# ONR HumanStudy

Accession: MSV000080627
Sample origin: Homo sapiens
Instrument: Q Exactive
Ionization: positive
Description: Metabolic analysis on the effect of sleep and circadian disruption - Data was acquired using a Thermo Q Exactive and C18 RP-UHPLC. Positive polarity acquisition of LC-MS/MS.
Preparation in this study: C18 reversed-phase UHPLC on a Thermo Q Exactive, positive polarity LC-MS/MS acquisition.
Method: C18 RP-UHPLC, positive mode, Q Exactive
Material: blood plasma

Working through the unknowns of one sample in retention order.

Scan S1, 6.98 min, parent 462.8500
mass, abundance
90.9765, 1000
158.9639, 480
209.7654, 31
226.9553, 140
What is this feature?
Reads as salt cluster ion (C4H8O10Cl2Na6K+).

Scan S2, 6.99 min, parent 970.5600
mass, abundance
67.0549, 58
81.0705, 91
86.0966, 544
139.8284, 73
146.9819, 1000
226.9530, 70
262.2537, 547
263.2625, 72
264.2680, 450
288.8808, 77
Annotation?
Low-mass fragments fit 86.0966 C5H12N+, 81.0705 C6H9+, 67.0549 C5H7+. Commonly read as 86.0966 (leucine or isoleucine immonium), though other structures fit.

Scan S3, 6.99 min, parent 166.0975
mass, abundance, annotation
69.0452, 44, C3H5N2+ loss of C5H7NO
84.0451, 55, C4H6NO+ loss of C4H6N2
87.0439, 257, 
120.0808, 174, 
124.0870, 1000, C6H10N3+ loss of C2H2O
125.0726, 108, 
125.0835, 359, 
125.0911, 71, 
148.0877, 47, C8H10N3+ loss of H2O
166.0973, 381, C8H12N3O+ (precursor)
Best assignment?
Likely formula C8H11N3O ([M+H]+, ion C8H12N3O+).
Candidates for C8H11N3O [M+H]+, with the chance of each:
  N-(2,5-dimethylpyrimidin-4-yl)acetamide, CC(=O)Nc1nc(C)ncc1C (in silico): 9%
  CC(=O)Nc1cnc(C)nc1C (in silico): 4%
  CC(=O)Nc1nc(C)cnc1C (in silico): 4%
  other: 83%

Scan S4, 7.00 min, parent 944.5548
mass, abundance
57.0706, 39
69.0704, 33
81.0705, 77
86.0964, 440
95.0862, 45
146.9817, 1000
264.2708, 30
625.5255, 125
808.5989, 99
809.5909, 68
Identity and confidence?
Low-mass fragments fit 86.0964 C5H12N+, 81.0705 C6H9+. Commonly read as 86.0964 (leucine or isoleucine immonium), though other structures fit.

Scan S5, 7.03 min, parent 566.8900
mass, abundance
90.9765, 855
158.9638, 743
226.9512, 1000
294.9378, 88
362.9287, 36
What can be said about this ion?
Likely inorganic or metal-containing ion.

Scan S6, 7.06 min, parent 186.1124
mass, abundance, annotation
87.0440, 749, C4H7O2+ loss of C5H9NO
101.0597, 1000, C5H9O2+ loss of C4H7NO
116.9517, 130, 
118.9673, 149, 
119.9752, 299, 
121.9662, 326, 
123.9645, 106, 
134.9623, 121, 
163.9648, 85, 
186.1125, 399, C9H16NO3+ (precursor)
Annotation?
Best ion formula, uncertain: C9H16NO3+.

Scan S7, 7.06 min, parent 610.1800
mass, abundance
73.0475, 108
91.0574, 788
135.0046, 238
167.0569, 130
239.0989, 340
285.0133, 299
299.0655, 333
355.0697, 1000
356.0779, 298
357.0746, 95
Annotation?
Likely siloxane background ion.

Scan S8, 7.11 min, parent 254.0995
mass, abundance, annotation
87.0440, 572, C4H7O2+
172.0764, 32, 
172.0967, 1000, C8H14NO3+ loss of C2H3NaO2
173.1004, 93, 
186.1127, 34, 
194.0815, 48, C10H12NO3+ loss of H5NaO2
254.0995, 154, C10H17NNaO5+ (precursor)
What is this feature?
Tentatively 2-[acetyl(2-acetyloxyethyl)amino]ethyl acetate, CC(=O)OCCN(CCOC(C)=O)C(C)=O (C10H17NO5, [M+Na]+). Class: Carboxylic acids and derivatives.
Candidates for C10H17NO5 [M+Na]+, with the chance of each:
  2-[acetyl(2-acetyloxyethyl)amino]ethyl acetate, CC(=O)OCCN(CCOC(C)=O)C(C)=O: 65%
  other: 35%

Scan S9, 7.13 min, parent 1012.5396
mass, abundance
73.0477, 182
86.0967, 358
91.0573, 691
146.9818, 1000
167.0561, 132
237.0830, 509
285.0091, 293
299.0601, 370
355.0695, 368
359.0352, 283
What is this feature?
Low-mass fragments fit 86.0967 C5H12N+. Commonly read as 86.0967 (leucine or isoleucine immonium), though other structures fit.

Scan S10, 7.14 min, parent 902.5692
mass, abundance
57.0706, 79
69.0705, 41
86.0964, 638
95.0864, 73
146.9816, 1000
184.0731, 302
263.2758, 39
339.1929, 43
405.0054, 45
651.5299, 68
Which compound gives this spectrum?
Low-mass fragments fit 95.0864 C7H11+, 86.0964 C5H12N+, 57.0706 C4H9+.

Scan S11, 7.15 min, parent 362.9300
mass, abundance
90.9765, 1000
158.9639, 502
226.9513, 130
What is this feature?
Reads as salt cluster ion (C2H9O10SNa6+).

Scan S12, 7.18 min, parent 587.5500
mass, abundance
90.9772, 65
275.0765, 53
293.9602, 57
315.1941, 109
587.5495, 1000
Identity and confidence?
Composition C36H72N2NaO2+; not identified further. Another ion of the same compound would help confirm this.

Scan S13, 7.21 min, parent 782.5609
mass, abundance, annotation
57.0707, 84, C4H9+
69.0707, 75, C5H9+
81.0707, 78, C6H9+
83.0855, 87, C6H11+
86.0964, 509, C5H12N+
95.0863, 105, C7H11+
146.9817, 1000, C2H5NaO4P+
184.0734, 383, 
262.2524, 509, C18H32N+
599.4974, 153, 
Best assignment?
Best ion formula, uncertain: C42H82NNaO8P+. A better scan would help confirm this.

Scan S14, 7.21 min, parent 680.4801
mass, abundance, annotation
57.0703, 221, C4H9+
383.1402, 291, C22H24O4P+
439.2032, 634, C26H32O4P+
440.2066, 186, 
495.2663, 1000, C30H40O4P+
496.2692, 369, 
551.3294, 435, C34H48O4P+
552.3318, 169, 
607.3910, 372, C38H56O4P+ loss of C4H11N
608.3941, 155, 
Best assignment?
[M+NH4]+ of C42H63O4P, probably Tris(2,4-di-tert-butylphenyl)phosphate, CC(C)(C)c1ccc(OP(=O)(Oc2ccc(C(C)(C)C)cc2C(C)(C)C)Oc2ccc(C(C)(C)C)cc2C(C)(C)C)c(C(C)(C)C)c1. Class: Organic phosphoric acids and derivatives.
Candidates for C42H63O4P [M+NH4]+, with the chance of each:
  Tris(2,4-di-tert-butylphenyl)phosphate, CC(C)(C)c1ccc(OP(=O)(Oc2ccc(C(C)(C)C)cc2C(C)(C)C)Oc2ccc(C(C)(C)C)cc2C(C)(C)C)c(C(C)(C)C)c1: 86%
  other: 14%

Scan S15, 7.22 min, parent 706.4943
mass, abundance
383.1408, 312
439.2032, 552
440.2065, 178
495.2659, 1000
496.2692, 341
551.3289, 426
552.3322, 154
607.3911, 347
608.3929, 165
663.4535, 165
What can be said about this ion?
Ranked ion formulas (unconfirmed): C37H74NO7P2+ (96% of fragment height).
